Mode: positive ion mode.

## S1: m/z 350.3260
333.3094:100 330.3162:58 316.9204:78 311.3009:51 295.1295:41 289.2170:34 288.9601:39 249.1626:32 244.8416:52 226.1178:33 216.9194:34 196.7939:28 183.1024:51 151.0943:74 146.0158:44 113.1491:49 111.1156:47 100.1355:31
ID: Tentative composition C19H44NO4+. A better scan would help confirm this. Some main peaks are unassigned, so the spectrum may be mixed. Observed at 7.3 min.

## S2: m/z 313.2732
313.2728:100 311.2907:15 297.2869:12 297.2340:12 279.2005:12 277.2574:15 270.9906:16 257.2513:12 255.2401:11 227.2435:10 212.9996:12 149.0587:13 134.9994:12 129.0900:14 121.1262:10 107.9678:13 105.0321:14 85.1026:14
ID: Tentative composition C19H37O3+. This ion alone may not settle the call. Observed at 7.4 min.

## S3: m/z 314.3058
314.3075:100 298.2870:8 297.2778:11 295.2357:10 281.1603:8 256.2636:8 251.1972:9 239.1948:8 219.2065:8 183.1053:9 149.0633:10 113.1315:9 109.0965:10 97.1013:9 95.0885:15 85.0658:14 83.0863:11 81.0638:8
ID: Composition C19H40NO2+; not identified further. Observed at 7.4 min.

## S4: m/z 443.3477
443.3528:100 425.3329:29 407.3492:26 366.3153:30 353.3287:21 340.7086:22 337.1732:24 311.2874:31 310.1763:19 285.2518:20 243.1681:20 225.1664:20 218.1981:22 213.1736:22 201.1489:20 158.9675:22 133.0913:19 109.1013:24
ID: Tentative composition C29H47O3+. A better scan would help confirm this. Some main peaks are unassigned, so the spectrum may be mixed. Observed at 7.4 min.

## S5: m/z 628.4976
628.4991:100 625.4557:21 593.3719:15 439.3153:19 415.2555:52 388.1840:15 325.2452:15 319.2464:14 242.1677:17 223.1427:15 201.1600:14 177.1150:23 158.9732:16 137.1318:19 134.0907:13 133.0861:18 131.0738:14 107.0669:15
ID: Tentative composition C32H70NO10+. Observed at 7.5 min.

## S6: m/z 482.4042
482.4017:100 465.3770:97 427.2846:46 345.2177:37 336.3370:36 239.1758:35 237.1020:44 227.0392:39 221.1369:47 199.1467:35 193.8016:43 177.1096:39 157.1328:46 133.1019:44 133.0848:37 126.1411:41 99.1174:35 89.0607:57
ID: Tentative composition C25H56NO7+. A better scan would help confirm this. Some main peaks are unassigned, so the spectrum may be mixed. Observed at 7.3 min.

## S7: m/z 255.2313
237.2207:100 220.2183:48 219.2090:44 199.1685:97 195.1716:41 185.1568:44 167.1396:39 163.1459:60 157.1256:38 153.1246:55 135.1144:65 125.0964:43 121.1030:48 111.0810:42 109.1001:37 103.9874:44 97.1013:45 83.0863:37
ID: Composition C16H31O2+; not identified further. Some main peaks are unassigned, so the spectrum may be mixed. Observed at 7.4 min.

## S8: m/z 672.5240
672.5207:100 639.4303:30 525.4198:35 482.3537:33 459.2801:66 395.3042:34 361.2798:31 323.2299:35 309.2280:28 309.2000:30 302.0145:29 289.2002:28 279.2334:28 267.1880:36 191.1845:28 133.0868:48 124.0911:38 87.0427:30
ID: Tentative composition C34H74NO11+. A better scan would help confirm this. Observed at 7.4 min.

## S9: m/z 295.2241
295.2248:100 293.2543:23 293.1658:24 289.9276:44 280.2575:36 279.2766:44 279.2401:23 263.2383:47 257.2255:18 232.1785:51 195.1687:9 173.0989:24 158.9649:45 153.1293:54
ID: Composition C16H32NaO3+; not identified further. This ion alone may not settle the call. Some main peaks are unassigned, so the spectrum may be mixed. Observed at 7.2 min.

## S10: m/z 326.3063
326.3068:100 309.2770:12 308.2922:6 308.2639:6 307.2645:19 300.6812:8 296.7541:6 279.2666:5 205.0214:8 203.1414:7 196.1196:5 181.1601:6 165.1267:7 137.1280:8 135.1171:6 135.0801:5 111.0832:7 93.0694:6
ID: Tentative composition C20H40NO2+. Observed at 7.2 min.

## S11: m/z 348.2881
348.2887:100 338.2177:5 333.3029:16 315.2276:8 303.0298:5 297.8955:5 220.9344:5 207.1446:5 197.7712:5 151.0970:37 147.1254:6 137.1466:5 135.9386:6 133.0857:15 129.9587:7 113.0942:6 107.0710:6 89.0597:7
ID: Tentative composition C20H39NNaO2+. This ion alone may not settle the call. Observed at 7.2 min.

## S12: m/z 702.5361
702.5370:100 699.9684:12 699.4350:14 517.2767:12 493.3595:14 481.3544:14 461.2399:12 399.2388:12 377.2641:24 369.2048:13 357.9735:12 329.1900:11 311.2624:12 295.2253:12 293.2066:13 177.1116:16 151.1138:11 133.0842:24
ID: Tentative composition C35H76NO12+. A better scan would help confirm this. Observed at 7.2 min.

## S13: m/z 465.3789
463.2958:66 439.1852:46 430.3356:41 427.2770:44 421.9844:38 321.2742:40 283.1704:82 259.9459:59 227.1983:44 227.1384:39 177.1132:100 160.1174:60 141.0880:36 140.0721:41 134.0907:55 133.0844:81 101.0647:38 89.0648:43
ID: Tentative composition C25H53O7+. Some main peaks are unassigned, so the spectrum may be mixed. Observed at 7.2 min.

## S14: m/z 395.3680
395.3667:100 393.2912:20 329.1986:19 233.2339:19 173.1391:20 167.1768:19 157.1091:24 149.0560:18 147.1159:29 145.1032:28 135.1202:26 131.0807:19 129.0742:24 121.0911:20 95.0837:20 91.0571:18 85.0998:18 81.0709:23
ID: Tentative composition C29H47+. A better scan would help confirm this. Some main peaks are unassigned, so the spectrum may be mixed. Observed at 7.4 min.

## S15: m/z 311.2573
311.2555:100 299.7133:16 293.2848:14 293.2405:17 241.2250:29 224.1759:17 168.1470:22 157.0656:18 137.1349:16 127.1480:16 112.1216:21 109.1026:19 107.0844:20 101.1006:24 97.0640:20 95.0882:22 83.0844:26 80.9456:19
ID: Likely formula C19H34O3 ([M+H]+, ion C19H35O3+). Observed at 7.3 min.

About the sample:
Study organism: Homo sapiens
Acquired on: maXis
Study design: Skin swabs from people with psoriasis and healthy volunteers were sampled at several body sites (leg, arm, back, hand) to map skin molecules. The design compares psoriasis with healthy skin and includes swab blanks, buffer blanks and QC mixes.
Preparation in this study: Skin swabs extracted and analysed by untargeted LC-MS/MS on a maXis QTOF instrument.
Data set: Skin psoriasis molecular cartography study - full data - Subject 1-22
